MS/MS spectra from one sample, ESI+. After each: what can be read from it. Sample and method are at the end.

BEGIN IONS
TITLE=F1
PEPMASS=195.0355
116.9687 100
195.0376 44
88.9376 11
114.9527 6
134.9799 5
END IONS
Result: Reads as inorganic or metal-containing ion. Eluted at 315 s.

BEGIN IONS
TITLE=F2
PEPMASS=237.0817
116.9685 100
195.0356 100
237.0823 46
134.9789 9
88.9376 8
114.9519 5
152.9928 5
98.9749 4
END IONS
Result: Probably not a sample metabolite as such: calcium adduct ion, CaC8H21O3S+. Eluted at 315 s.

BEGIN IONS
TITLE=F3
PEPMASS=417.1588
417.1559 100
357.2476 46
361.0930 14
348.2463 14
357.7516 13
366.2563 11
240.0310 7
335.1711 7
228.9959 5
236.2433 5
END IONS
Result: Best ion formula, uncertain: C19H31O6P2+. Eluted at 316 s.

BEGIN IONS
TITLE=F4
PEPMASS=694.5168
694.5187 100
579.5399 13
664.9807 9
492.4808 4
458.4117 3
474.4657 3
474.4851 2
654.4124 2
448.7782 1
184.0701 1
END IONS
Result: Best ion formula, uncertain: C38H73NNaO8+. A better scan would help confirm this. Eluted at 316 s.

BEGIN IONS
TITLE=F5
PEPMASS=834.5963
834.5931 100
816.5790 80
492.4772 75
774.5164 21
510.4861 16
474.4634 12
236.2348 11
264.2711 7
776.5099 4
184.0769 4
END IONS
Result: Tentatively the lipid Hex2Cer 32:1;O2 (C44H83NO13, [M+H]+). Eluted at 317 s.
Assigned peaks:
- 184.0769 C12H10NO+
- 474.4634 C32H60NO+
- 492.4772 C32H62NO2+
- 510.4861 C32H64NO3+
- 774.5164 C41H74O13+•
- 776.5099 C40H74NO13+ loss of C4H10
- 816.5790 C44H82NO12+ loss of H2O
- 834.5931 C44H84NO13+ (precursor)

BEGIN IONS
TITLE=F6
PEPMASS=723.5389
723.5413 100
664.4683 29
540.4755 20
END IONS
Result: Tentatively the lipid SM 34:2;O2 (C39H77N2O6P, [M+Na]+). Eluted at 325 s.
Assigned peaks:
- 664.4683 C36H68NNaO6P+ loss of C3H9N
- 723.5413 C39H77N2NaO6P+ (precursor)

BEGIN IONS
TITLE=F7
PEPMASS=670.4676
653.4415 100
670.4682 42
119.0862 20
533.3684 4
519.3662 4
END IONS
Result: Ion C40H64NO7+, likely [M+NH4]+ of C40H60O7; structure open. Eluted at 331 s.
Chance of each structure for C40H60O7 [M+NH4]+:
- 30% CCCCCCCCCCCCCCCCCC(=O)OCC(O)C1OC(c2ccc(C)cc2)OC2COC(c3ccc(C)cc3)OC21
- 3% CCCCCCCCCCCCCCCCCC(=O)OCC(O)C1OC(c2ccc(C)c(C)c2)OC2COC(c3ccccc3)OC21 (in silico)
- 3% CCCCCCCCCCCCCCCC(=O)OCC(O)C1OC(c2ccc(CC)cc2)OC2COC(c3ccc(CC)cc3)OC21 (in silico)
- 64% other
Assigned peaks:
- 119.0862 C9H11+
- 653.4415 C40H61O7+ loss of NH3
- 670.4682 C40H64NO7+ (precursor)

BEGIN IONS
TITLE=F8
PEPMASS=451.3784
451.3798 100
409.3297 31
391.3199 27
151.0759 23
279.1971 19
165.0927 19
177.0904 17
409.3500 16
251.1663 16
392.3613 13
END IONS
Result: Best ion formula, uncertain: C28H51O4+. Eluted at 340 s.

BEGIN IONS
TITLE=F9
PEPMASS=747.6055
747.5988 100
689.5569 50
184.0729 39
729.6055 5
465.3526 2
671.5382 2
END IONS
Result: Likely the lipid SM 36:1;O3 (C41H83N2O7P, [M+H]+). A better scan would help confirm this. Eluted at 341 s.
Assigned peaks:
- 184.0729 C5H15NO4P+
- 689.5569 C38H78N2O6P+ loss of C3H6O
- 747.5988 C41H84N2O7P+ (precursor)

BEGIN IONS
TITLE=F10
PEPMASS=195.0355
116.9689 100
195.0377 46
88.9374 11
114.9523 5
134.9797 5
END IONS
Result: Reads as inorganic or metal-containing ion. Eluted at 343 s.

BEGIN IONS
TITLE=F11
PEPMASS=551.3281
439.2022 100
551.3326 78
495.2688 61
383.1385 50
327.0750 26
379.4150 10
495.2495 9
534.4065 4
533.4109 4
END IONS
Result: [M+H]+ of C34H47O4P; best candidate, uncertain: bis(2,4-ditert-butylphenyl) phenyl phosphate, CC(C)(C)c1ccc(OP(=O)(Oc2ccccc2)Oc2ccc(C(C)(C)C)cc2C(C)(C)C)c(C(C)(C)C)c1. Class: Organic phosphoric acids and derivatives. Eluted at 345 s.
Chance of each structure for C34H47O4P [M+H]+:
- 55% bis(2,4-ditert-butylphenyl) phenyl phosphate, CC(C)(C)c1ccc(OP(=O)(Oc2ccccc2)Oc2ccc(C(C)(C)C)cc2C(C)(C)C)c(C(C)(C)C)c1
- 45% other
Assigned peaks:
- 383.1385 C22H24O4P+ loss of C12H24
- 439.2022 C26H32O4P+ loss of C8H16
- 495.2688 C30H40O4P+ loss of C4H8
- 551.3326 C34H48O4P+ (precursor)

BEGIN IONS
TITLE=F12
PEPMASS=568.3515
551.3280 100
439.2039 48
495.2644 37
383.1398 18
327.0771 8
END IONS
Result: Ion C34H51NO4P+, likely [M+NH4]+ of C34H47O4P; structure open. Eluted at 346 s.
Chance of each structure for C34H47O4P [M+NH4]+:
- 22% bis(2,4-ditert-butylphenyl) phenyl phosphate, CC(C)(C)c1ccc(OP(=O)(Oc2ccccc2)Oc2ccc(C(C)(C)C)cc2C(C)(C)C)c(C(C)(C)C)c1
- 12% CC(C)(C)c1ccc(OP(=O)(Oc2ccc(C(C)(C)C)cc2)Oc2ccc(C(C)(C)C)cc2C(C)(C)C)cc1 (in silico)
- 66% other
Assigned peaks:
- 327.0771 C18H16O4P+
- 383.1398 C22H24O4P+ loss of C12H27N
- 439.2039 C26H32O4P+ loss of C8H19N
- 495.2644 C30H40O4P+ loss of C4H11N
- 551.3280 C34H48O4P+ loss of NH3

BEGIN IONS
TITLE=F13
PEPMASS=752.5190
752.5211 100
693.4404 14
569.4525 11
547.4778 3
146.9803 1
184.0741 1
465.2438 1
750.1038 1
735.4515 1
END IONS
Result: Ion formula C40H76NNaO8P+; adduct and structure open. Eluted at 346 s.

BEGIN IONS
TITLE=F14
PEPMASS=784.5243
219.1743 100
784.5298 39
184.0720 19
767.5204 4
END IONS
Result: [M+H]+ of C48H69N3O6; best candidate, uncertain: Irganox 3114, CC(C)(C)c1cc(Cn2c(=O)n(Cc3cc(C(C)(C)C)c(O)c(C(C)(C)C)c3)c(=O)n(Cc3cc(C(C)(C)C)c(O)c(C(C)(C)C)c3)c2=O)cc(C(C)(C)C)c1O. Class: Benzene and substituted derivatives. Eluted at 346 s.
Chance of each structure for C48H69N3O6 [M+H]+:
- 60% Irganox 3114, CC(C)(C)c1cc(Cn2c(=O)n(Cc3cc(C(C)(C)C)c(O)c(C(C)(C)C)c3)c(=O)n(Cc3cc(C(C)(C)C)c(O)c(C(C)(C)C)c3)c2=O)cc(C(C)(C)C)c1O
- 3% CC(C)(C)c1cc(Cn2c(=O)n(Cc3cc(C(C)(C)C)c(O)c(C(C)(C)C)c3)c(=O)n(Cc3ccc(C(C)(C)C)c(O)c3C(C)(C)C)c2=O)cc(C(C)(C)C)c1O
- 37% other
Assigned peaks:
- 184.0720 C7H10N3O3+
- 219.1743 C15H23O+
- 784.5298 C48H70N3O6+ (precursor)

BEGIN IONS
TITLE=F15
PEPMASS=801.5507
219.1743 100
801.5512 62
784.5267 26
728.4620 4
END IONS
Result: [M+NH4]+ of C48H69N3O6; best candidate, uncertain: Irganox 3114, CC(C)(C)c1cc(Cn2c(=O)n(Cc3cc(C(C)(C)C)c(O)c(C(C)(C)C)c3)c(=O)n(Cc3cc(C(C)(C)C)c(O)c(C(C)(C)C)c3)c2=O)cc(C(C)(C)C)c1O. Class: Benzene and substituted derivatives. Eluted at 351 s.
Chance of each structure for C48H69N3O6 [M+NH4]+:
- 65% Irganox 3114, CC(C)(C)c1cc(Cn2c(=O)n(Cc3cc(C(C)(C)C)c(O)c(C(C)(C)C)c3)c(=O)n(Cc3cc(C(C)(C)C)c(O)c(C(C)(C)C)c3)c2=O)cc(C(C)(C)C)c1O
- 35% other
Assigned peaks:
- 219.1743 C15H23O+
- 728.4620 C44H62N3O6+ loss of C4H11N
- 784.5267 C48H70N3O6+ loss of NH3
- 801.5512 C48H73N4O6+ (precursor)

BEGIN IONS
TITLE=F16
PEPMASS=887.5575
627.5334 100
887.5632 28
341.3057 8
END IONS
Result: Tentatively the lipid PI 38:4 (C47H83O13P, [M+H]+). Eluted at 355 s.
Assigned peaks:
- 341.3057 C21H41O3+
- 627.5334 C41H71O4+
- 887.5632 C47H84O13P+ (precursor)

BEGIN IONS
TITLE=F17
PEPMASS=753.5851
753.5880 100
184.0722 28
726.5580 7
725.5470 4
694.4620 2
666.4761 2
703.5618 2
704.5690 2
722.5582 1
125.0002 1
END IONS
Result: Ion C43H82N2O6P+, likely [M+H]+ of C43H81N2O6P; structure open. A better scan would help confirm this. Eluted at 356 s.
Assigned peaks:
- 184.0722 C5H15NO4P+
- 753.5880 C43H82N2O6P+ (precursor)

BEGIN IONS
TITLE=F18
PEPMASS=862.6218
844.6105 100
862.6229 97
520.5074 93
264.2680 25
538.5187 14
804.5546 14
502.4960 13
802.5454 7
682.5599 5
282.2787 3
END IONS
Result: Tentatively the lipid Hex2Cer 34:1;O2 (C46H87NO13, [M+H]+). Eluted at 357 s.
Assigned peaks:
- 264.2680 C18H34N+
- 502.4960 C34H64NO+
- 520.5074 C34H66NO2+
- 538.5187 C34H68NO3+
- 682.5599 C40H76NO7+ loss of C6H12O6
- 804.5546 C43H80O13+•
- 844.6105 C46H86NO12+ loss of H2O
- 862.6229 C46H88NO13+ (precursor)

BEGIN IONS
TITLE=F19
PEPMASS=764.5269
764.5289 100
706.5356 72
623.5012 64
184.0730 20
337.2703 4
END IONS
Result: Best ion formula, uncertain: C43H75NO8P+. Eluted at 367 s.

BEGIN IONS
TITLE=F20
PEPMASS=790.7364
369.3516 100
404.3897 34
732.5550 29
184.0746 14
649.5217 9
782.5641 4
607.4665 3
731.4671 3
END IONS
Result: Best ion formula, uncertain: C54H96NO2+. Eluted at 370 s.
Assigned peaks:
- 184.0746 C12H10NO+
- 369.3516 C27H45+
- 404.3897 C27H50NO+

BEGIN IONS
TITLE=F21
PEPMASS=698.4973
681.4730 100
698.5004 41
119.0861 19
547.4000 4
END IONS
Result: Best ion formula, uncertain: C42H68NO7+. Eluted at 373 s.
Chance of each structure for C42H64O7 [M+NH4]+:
- 14% CCCCCCCCCCCCCCCCCC(=O)OCC(O)C1OC(c2ccc(C)c(C)c2)OC2COC(c3ccc(C)c(C)c3)OC21
- 86% other
Assigned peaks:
- 119.0861 C9H11+
- 547.4000 C33H55O6+ loss of C9H13NO
- 681.4730 C42H65O7+ loss of NH3
- 698.5004 C42H68NO7+ (precursor)

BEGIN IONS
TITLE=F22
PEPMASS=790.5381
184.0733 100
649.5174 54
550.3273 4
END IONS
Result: Best ion formula, uncertain: C45H77NO8P+. Class: Glycerophospholipids. Eluted at 393 s.
Assigned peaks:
- 184.0733 C5H15NO4P+
- 550.3273 C30H49NO6P+

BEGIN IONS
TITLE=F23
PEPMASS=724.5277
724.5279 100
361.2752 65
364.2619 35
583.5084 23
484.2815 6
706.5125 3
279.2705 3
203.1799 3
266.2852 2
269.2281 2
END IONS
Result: Tentatively the lipid PE O-36:5 (C41H74NO7P, [M+H]+). Eluted at 406 s.
Assigned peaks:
- 361.2752 C23H37O3+
- 484.2815 C25H43NO6P+
- 583.5084 C39H67O3+ loss of C2H8NO4P
- 706.5125 C41H73NO6P+ loss of H2O
- 724.5279 C41H75NO7P+ (precursor)

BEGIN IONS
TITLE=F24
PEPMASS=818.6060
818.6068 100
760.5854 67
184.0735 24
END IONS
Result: Ion formula C48H85NO7P+; adduct and structure open. A better scan would help confirm this. Eluted at 408 s.

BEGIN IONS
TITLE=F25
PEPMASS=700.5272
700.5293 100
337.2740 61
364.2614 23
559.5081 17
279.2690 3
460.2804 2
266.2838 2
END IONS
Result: Tentatively the lipid PE O-34:3 (C39H74NO7P, [M+H]+). Eluted at 411 s.
Assigned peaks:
- 279.2690 C19H35O+
- 337.2740 C21H37O3+
- 559.5081 C37H67O3+ loss of C2H8NO4P
- 700.5293 C39H75NO7P+ (precursor)

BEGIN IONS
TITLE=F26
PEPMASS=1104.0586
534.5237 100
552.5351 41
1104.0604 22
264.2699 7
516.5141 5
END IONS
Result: Best ion formula, uncertain: C70H139N2O6+. Some main peaks are unassigned, so the spectrum may be mixed. Eluted at 436 s.

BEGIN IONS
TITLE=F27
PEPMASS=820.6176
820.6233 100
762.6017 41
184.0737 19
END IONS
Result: Best ion formula, uncertain: C48H87NO7P+. A better scan would help confirm this. Eluted at 444 s.

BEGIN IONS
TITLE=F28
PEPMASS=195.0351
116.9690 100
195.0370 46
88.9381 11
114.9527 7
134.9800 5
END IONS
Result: Reads as inorganic or metal-containing ion. Eluted at 460 s.

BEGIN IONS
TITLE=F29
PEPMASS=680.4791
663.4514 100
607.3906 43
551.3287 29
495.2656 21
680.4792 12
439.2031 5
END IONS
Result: Likely Tris(2,4-di-tert-butylphenyl)phosphate, CC(C)(C)c1ccc(OP(=O)(Oc2ccc(C(C)(C)C)cc2C(C)(C)C)Oc2ccc(C(C)(C)C)cc2C(C)(C)C)c(C(C)(C)C)c1 or a close isomer (C42H63O4P, [M+NH4]+). Class: Organic phosphoric acids and derivatives. Eluted at 462 s.
Chance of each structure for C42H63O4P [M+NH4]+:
- 36% Tris(2,4-di-tert-butylphenyl)phosphate, CC(C)(C)c1ccc(OP(=O)(Oc2ccc(C(C)(C)C)cc2C(C)(C)C)Oc2ccc(C(C)(C)C)cc2C(C)(C)C)c(C(C)(C)C)c1
- 4% tris(3,5-ditert-butylphenyl) phosphate, CC(C)(C)c1cc(OP(=O)(Oc2cc(C(C)(C)C)cc(C(C)(C)C)c2)Oc2cc(C(C)(C)C)cc(C(C)(C)C)c2)cc(C(C)(C)C)c1
- 60% other
Assigned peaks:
- 439.2031 C26H32O4P+
- 495.2656 C30H40O4P+ loss of C12H27N
- 551.3287 C34H48O4P+ loss of C8H19N
- 607.3906 C38H56O4P+ loss of C4H11N
- 663.4514 C42H64O4P+ loss of NH3
- 680.4792 C42H67NO4P+ (precursor)

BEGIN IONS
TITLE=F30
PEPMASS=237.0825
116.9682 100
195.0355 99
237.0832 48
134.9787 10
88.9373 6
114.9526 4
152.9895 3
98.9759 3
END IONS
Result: Probably not a sample metabolite as such: calcium adduct ion, CaC8H21O3S+. Eluted at 470 s.

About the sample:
Organism or sample type: Homo sapiens
Study design: Serum from breast cancer patients was profiled by untargeted metabolomics and lipidomics before and after 3 months of aromatase inhibitor therapy. Half of the patients stopped treatment within 6 months because of arthralgia; the other half stayed on therapy for at least 24 months without significant arthralgia. The aim is to find the effects of therapy and profile changes linked to symptoms.
This injection: material: serum; method: positive mode; time: baseline; treatment: before aromatase inhibitor therapy; clinical group: stopped therapy within 6 months due to arthralgia
Study: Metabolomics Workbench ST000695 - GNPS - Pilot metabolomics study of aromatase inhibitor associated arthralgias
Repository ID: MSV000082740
